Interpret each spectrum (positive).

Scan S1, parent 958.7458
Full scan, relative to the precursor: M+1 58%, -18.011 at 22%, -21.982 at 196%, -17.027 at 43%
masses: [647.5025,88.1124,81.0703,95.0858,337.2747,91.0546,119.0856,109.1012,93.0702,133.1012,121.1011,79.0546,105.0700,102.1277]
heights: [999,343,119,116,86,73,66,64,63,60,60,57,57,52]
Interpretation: By mass alone: 133.1012 C10H13+, 121.1011 C9H13+, 119.0856 C9H11+, 109.1012 C8H13+, 105.0700 C8H9+, 102.1277 C6H16N+, 95.0858 C7H11+, 93.0702 C7H9+, 91.0546 C7H7+, 88.1124 C5H14N+, 81.0703 C6H9+, 79.0546 C6H7+. It comes off at 14.4 min. Collision energy 25.

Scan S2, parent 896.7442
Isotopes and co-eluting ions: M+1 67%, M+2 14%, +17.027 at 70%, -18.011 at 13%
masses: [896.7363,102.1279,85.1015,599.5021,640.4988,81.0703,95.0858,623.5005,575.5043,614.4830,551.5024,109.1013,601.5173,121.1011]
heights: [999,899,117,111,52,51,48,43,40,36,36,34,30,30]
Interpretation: By mass alone: 102.1279 C6H16N+, 95.0858 C7H11+, 85.1015 C6H13+, 81.0703 C6H9+. It comes off at 14.5 min. Collision energy 25.

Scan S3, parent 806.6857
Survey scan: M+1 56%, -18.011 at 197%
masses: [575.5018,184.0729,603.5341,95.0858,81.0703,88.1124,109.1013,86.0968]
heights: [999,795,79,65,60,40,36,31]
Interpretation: By mass alone: 95.0858 C7H11+, 81.0703 C6H9+. It comes off at 14.5 min. Collision energy 25.

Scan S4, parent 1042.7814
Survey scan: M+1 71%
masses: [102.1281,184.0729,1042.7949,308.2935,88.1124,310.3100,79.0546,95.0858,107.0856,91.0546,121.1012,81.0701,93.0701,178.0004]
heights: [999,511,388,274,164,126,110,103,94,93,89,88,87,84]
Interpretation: By mass alone: 121.1012 C9H13+, 107.0856 C8H11+, 102.1281 C6H16N+, 95.0858 C7H11+, 93.0701 C7H9+, 91.0546 C7H7+, 88.1124 C5H14N+, 81.0701 C6H9+, 79.0546 C6H7+. It comes off at 14.4 min. Collision energy 25.

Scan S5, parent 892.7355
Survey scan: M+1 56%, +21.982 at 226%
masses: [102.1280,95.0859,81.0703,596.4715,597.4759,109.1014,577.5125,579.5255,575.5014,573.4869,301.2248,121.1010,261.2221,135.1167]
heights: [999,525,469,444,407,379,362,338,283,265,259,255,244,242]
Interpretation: Tentative composition C57H98NO6+. This scan alone may not settle the call. It comes off at 14.5 min. Collision energy 25.
Peaks: 597.4759 C38H63NO4+•; 573.4869 C37H65O4+; 261.2221 C18H29O+; 135.1167 C10H15+; 121.1010 C9H13+; 109.1014 C8H13+; 102.1280 C6H16N+; 95.0859 C7H11+; 81.0703 C6H9+

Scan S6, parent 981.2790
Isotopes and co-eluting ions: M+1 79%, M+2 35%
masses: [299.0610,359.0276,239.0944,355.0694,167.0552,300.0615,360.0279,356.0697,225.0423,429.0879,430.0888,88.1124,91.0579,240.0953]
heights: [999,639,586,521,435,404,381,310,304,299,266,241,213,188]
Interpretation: Likely siloxane background ion. It comes off at 14.4 min. Collision energy 25.

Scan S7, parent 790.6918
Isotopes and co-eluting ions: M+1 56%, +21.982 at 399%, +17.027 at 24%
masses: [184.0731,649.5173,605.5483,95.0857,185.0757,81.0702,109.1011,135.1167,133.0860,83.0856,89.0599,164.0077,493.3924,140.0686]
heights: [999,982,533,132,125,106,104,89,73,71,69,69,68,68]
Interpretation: By mass alone: 135.1167 C10H15+, 133.0860 C6H13O3+, 109.1011 C8H13+, 95.0857 C7H11+, 89.0599 C4H9O2+, 83.0856 C6H11+, 81.0702 C6H9+. It comes off at 14.4 min. Collision energy 25.

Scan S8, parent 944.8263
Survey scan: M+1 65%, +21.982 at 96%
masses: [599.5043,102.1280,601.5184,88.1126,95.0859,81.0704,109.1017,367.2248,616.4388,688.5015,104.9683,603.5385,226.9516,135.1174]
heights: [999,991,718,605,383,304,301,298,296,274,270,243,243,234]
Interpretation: By mass alone: 135.1174 C10H15+, 109.1017 C8H13+, 102.1280 C6H16N+, 95.0859 C7H11+, 88.1126 C5H14N+, 81.0704 C6H9+. It comes off at 14.4 min. Collision energy 25.

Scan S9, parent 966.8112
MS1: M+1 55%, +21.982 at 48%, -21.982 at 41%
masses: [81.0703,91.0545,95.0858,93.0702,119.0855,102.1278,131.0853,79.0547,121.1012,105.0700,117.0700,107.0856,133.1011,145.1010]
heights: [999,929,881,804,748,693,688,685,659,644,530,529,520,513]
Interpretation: By mass alone: 145.1010 C11H13+, 133.1011 C10H13+, 131.0853 C10H11+, 121.1012 C9H13+, 119.0855 C9H11+, 117.0700 C9H9+, 107.0856 C8H11+, 105.0700 C8H9+, 102.1278 C6H16N+, 95.0858 C7H11+, 93.0702 C7H9+, 91.0545 C7H7+, 81.0703 C6H9+, 79.0547 C6H7+. Possible markers: 91.0545 (benzyl or tropylium). It comes off at 14.4 min. Collision energy 25.

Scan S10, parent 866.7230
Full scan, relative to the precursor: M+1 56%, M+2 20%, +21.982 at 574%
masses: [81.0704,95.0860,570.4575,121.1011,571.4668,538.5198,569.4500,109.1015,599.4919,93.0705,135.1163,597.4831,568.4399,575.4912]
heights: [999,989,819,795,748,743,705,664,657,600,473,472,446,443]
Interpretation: Tentative composition C55H96NO6+. Class: Glycerolipids. It comes off at 14.4 min. Collision energy 25.
Peaks: 599.4919 C38H65NO4+•; 575.4912 C36H65NO4+•; 538.5198 C34H68NO3+; 135.1163 C10H15+; 121.1011 C9H13+; 109.1015 C8H13+; 95.0860 C7H11+; 93.0705 C7H9+; 81.0704 C6H9+

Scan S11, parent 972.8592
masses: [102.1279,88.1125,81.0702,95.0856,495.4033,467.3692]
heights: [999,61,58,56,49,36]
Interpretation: By mass alone: 102.1279 C6H16N+, 95.0856 C7H11+, 88.1125 C5H14N+, 81.0702 C6H9+. It comes off at 14.5 min. Collision energy 25.

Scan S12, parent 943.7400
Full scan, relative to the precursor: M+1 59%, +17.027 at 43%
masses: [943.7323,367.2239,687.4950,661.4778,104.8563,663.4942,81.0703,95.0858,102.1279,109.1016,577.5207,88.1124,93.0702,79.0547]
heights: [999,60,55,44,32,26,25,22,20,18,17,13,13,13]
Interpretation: By mass alone: 109.1016 C8H13+, 102.1279 C6H16N+, 95.0858 C7H11+, 93.0702 C7H9+, 88.1124 C5H14N+, 81.0703 C6H9+, 79.0547 C6H7+. It comes off at 14.4 min. Collision energy 25.

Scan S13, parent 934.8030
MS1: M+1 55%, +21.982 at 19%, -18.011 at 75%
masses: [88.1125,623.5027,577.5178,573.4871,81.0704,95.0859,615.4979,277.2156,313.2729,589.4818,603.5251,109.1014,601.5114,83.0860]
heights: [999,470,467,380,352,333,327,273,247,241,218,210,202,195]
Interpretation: By mass alone: 109.1014 C8H13+, 95.0859 C7H11+, 88.1125 C5H14N+, 83.0860 C6H11+, 81.0704 C6H9+. It comes off at 14.5 min. Collision energy 25.

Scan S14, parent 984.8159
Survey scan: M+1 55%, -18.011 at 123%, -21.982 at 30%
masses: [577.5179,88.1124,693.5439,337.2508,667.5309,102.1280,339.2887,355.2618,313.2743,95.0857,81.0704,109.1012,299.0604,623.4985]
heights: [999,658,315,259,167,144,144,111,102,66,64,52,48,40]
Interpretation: By mass alone: 109.1012 C8H13+, 102.1280 C6H16N+, 95.0857 C7H11+, 88.1124 C5H14N+, 81.0704 C6H9+. It comes off at 14.5 min. Collision energy 25.

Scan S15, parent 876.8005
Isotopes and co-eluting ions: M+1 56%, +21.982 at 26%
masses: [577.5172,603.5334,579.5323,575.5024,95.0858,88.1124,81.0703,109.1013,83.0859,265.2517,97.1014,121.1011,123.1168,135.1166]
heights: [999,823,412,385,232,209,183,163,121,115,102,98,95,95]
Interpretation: The ion is C55H106NO6+. Class: Glycerolipids. It comes off at 14.5 min. Collision energy 25.
Peaks: 603.5334 C39H71O4+; 575.5024 C37H67O4+; 135.1166 C10H15+; 123.1168 C9H15+; 121.1011 C9H13+; 109.1013 C8H13+; 97.1014 C7H13+; 95.0858 C7H11+; 83.0859 C6H11+; 81.0703 C6H9+

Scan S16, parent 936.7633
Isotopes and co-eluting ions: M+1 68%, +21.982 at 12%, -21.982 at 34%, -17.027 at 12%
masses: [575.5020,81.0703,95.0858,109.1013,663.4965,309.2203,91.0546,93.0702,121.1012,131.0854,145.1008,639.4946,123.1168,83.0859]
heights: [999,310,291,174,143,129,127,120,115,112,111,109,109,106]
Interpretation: Tentative composition C59H102NO7+. It comes off at 14.5 min. Collision energy 25.
Peaks: 145.1008 C11H13+; 131.0854 C10H11+; 123.1168 C9H15+; 121.1012 C9H13+; 109.1013 C8H13+; 95.0858 C7H11+; 93.0702 C7H9+; 91.0546 C7H7+; 83.0859 C6H11+; 81.0703 C6H9+

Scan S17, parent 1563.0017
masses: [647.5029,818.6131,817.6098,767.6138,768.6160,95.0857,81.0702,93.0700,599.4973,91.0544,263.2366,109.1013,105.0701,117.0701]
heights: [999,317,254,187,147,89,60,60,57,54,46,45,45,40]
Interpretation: Tentative composition C89H146NO17P2+. Much of the strong signal is not assigned to this ion. It comes off at 14.5 min. Collision energy 25.

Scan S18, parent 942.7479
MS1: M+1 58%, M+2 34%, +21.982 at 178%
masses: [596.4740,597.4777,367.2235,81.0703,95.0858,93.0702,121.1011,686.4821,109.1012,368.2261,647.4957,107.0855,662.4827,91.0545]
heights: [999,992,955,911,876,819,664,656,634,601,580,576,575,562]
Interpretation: Tentative composition C61H98NO6+. The selected precursor is its M+2 isotope peak. It comes off at 14.5 min. Collision energy 25.

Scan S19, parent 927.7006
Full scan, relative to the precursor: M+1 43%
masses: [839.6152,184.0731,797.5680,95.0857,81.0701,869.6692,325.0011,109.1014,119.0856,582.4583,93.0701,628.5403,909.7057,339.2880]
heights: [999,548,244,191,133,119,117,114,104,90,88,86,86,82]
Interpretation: By mass alone: 119.0856 C9H11+, 109.1014 C8H13+, 95.0857 C7H11+, 93.0701 C7H9+, 81.0701 C6H9+. It comes off at 14.5 min. Collision energy 25.

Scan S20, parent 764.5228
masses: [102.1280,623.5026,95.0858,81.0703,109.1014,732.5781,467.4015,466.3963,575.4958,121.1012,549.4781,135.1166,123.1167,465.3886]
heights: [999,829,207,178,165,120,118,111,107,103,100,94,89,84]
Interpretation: C43H75NO8P+; most likely C43H74NO8P as [M+H]+. No structure assigned. The spectrum may be mixed. It comes off at 14.5 min. Collision energy 25.
Peaks: 135.1166 C10H15+; 123.1167 C9H15+; 121.1012 C9H13+; 109.1014 C8H13+; 102.1280 C6H16N+; 95.0858 C7H11+; 81.0703 C6H9+

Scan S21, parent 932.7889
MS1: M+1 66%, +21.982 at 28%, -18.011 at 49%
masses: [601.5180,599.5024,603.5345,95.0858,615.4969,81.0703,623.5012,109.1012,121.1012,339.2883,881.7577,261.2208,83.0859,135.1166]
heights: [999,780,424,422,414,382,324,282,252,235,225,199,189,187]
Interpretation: C57H106NO8+; most likely C57H102O8 as [M+NH4]+. No structure assigned. Class: Glycerolipids. It comes off at 14.5 min. Collision energy 25.
Peaks: 615.4969 C39H67O5+; 603.5345 C39H71O4+; 601.5180 C39H69O4+; 599.5024 C39H67O4+; 261.2208 C18H29O+; 135.1166 C10H15+; 121.1012 C9H13+; 109.1012 C8H13+; 95.0858 C7H11+; 83.0859 C6H11+; 81.0703 C6H9+

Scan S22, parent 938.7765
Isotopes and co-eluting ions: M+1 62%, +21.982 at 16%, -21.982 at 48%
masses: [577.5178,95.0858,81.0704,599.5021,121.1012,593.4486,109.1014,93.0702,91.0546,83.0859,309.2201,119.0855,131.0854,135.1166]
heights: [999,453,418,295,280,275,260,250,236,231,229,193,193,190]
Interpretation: Tentative composition C57H105NNaO7+. This ion alone may not settle the call. It comes off at 14.4 min. Collision energy 25.
Peaks: 309.2201 C20H30NaO+; 135.1166 C10H15+; 131.0854 C10H11+; 121.1012 C9H13+; 119.0855 C9H11+; 109.1014 C8H13+; 95.0858 C7H11+; 93.0702 C7H9+; 91.0546 C7H7+; 83.0859 C6H11+; 81.0704 C6H9+

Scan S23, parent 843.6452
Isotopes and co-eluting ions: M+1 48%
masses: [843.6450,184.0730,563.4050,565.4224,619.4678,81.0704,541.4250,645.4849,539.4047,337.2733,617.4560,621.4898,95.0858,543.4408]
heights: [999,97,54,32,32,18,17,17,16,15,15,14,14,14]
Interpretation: By mass alone: 95.0858 C7H11+, 81.0704 C6H9+. It comes off at 14.4 min. Collision energy 25.

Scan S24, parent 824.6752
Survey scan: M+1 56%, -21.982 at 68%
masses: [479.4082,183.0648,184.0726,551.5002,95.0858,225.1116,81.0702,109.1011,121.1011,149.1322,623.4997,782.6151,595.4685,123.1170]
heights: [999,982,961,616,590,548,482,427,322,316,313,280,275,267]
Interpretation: By mass alone: 149.1322 C11H17+, 123.1170 C9H15+, 121.1011 C9H13+, 109.1011 C8H13+, 95.0858 C7H11+, 81.0702 C6H9+. It comes off at 14.5 min. Collision energy 25.

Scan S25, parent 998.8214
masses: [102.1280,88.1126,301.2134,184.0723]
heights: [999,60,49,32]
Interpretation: By mass alone: 102.1280 C6H16N+, 88.1126 C5H14N+. It comes off at 14.5 min. Collision energy 25.

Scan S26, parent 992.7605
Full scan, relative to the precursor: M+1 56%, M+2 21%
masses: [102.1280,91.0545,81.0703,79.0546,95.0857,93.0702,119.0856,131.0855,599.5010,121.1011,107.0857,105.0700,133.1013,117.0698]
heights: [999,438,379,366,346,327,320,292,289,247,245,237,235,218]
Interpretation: The ion is C65H100NO6+. Class: Glycerolipids. The selected precursor is its M+2 isotope peak. It comes off at 14.5 min. Collision energy 25.

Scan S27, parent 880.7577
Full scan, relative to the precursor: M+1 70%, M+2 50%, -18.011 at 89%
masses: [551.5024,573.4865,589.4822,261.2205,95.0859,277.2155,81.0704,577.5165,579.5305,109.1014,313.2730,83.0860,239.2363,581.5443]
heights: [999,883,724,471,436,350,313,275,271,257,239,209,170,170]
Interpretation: Tentative composition C53H102NO8+. This spectrum alone may not be enough to confirm it. It comes off at 14.4 min. Collision energy 25.

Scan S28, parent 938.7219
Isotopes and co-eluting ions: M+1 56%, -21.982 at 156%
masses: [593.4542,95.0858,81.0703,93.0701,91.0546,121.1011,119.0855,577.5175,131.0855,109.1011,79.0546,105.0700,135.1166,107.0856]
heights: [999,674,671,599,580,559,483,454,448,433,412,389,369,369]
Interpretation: The ion is C61H96NO6+. Class: Glycerolipids. It comes off at 14.4 min. Collision energy 25.
Peaks: 135.1166 C10H15+; 131.0855 C10H11+; 121.1011 C9H13+; 119.0855 C9H11+; 109.1011 C8H13+; 107.0856 C8H11+; 105.0700 C8H9+; 95.0858 C7H11+; 93.0701 C7H9+; 91.0546 C7H7+; 81.0703 C6H9+; 79.0546 C6H7+

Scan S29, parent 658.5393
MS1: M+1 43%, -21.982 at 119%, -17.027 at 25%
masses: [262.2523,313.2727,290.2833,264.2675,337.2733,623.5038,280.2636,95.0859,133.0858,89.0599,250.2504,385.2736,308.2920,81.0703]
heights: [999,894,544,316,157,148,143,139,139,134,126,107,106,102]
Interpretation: The ion is C41H72NO5+. It comes off at 14.5 min. Collision energy 25.

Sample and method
Acquired on: Thermo Q Exactive Plus Orbitrap
Study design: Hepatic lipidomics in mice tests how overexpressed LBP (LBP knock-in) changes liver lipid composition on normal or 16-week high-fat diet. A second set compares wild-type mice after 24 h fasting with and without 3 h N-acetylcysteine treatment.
Method: positive mode, reversed phase C18
Run type: pooled QC
This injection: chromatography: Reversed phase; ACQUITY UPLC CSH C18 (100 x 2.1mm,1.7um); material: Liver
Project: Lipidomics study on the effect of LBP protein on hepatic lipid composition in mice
